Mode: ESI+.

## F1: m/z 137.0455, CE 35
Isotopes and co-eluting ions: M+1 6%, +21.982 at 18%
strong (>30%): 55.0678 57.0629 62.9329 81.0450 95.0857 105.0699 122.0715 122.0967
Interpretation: Composition C5H5N4O+; not identified further. Some main peaks are unassigned, so the spectrum may be mixed. It comes off at 4.2 min.

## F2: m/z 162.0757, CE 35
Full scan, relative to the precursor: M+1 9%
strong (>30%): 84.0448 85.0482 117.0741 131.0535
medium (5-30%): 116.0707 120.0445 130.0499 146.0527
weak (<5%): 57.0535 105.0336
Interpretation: Composition C6H12NO4+; not identified further. It comes off at 4.3 min.

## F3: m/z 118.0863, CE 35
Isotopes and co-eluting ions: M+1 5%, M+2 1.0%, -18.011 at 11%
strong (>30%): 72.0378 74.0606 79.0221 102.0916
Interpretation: Best ion formula, uncertain: C5H12NO2+. It comes off at 10.8 min.

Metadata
Sample origin: Mus musculus
Mass spectrometer: Thermo Q Exactive Orbitrap
Material: placenta
Method: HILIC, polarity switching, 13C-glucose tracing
Genotype: wild type
Sample: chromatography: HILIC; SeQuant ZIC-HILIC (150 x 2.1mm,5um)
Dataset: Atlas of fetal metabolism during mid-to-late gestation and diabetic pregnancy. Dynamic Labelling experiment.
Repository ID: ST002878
